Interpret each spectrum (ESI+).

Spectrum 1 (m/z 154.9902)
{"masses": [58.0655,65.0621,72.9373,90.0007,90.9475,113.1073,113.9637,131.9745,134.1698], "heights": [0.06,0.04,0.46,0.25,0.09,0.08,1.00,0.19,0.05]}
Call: Likely inorganic or metal-containing ion. Confidence 0.80. It comes off at 6.4 min.

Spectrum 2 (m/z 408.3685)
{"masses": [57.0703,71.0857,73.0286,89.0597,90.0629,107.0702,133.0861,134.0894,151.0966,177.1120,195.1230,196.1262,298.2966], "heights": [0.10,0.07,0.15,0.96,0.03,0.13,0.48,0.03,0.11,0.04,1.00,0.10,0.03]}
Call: Tentatively 2-[2-[2-(2-tetradecoxyethoxy)ethoxy]ethoxy]ethanol, CCCCCCCCCCCCCCOCCOCCOCCOCCO or a related isomer (C22H46O5, [M+NH4]+). Confidence 0.63. It comes off at 6.6 min.
Structure candidates for C22H46O5 [M+NH4]+, most likely first: 0.63 2-[2-[2-(2-tetradecoxyethoxy)ethoxy]ethoxy]ethanol, CCCCCCCCCCCCCCOCCOCCOCCOCCO; 0.37 not listed

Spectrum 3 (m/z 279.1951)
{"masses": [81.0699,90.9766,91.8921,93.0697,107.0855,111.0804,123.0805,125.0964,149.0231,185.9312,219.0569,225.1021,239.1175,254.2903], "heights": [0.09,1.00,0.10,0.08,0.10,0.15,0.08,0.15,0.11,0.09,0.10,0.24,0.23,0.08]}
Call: Ion formula probably C17H27O3+. The call may need more than this one scan. Much of the strong signal is not assigned to this ion. It comes off at 6.9 min.

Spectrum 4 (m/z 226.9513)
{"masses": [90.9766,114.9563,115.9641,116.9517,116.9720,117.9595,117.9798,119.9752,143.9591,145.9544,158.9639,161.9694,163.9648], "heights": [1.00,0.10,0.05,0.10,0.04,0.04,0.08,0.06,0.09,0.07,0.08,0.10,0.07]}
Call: Likely inorganic or metal-containing ion. Confidence 0.80. It comes off at 6.5 min.

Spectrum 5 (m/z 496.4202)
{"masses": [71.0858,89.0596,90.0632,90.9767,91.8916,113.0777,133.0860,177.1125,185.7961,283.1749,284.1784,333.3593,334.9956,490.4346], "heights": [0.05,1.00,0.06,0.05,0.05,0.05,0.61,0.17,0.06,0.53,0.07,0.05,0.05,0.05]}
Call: Fragments: 283.1749 C12H27O7+, 71.0858 C5H11+. Likely formula C26H54O7 ([M+NH4]+, ion C26H58NO7+). Confidence 0.88. It comes off at 6.7 min.
Structure candidates for C26H54O7 [M+NH4]+, most likely first: 0.30 3,6,9,12,15,18-Hexaoxadotriacontan-1-ol, CCCCCCCCCCCCCCOCCOCCOCCOCCOCCOCCO; 0.07 CCCCCCCCCCCCC(C)OCCOCCOCCOCCOCCOCCO (in silico); 0.63 not listed

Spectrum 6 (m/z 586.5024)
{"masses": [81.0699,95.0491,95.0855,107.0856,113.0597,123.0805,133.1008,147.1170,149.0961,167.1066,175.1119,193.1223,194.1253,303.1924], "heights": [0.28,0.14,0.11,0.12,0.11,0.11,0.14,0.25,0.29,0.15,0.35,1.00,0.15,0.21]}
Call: Ranked ion formulas (unconfirmed): C34H68NO6+, score 0.41. It comes off at 7.3 min.

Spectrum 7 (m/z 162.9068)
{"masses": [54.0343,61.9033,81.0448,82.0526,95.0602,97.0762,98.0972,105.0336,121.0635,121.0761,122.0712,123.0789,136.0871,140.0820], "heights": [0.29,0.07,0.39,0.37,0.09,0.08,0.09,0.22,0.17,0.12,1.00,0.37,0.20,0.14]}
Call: Unassigned. It comes off at 7.0 min.

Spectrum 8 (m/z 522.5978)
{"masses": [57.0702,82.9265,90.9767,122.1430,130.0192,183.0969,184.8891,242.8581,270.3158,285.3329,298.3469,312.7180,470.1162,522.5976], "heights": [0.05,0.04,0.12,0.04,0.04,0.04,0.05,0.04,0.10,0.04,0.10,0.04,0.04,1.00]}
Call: Unknown. It comes off at 6.8 min.

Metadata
Mass spectrometer: Q Exactive
Run type: blank
Title: Mice GI lumen contents
Keywords: Metabolomics, Mice, Mice GI contents
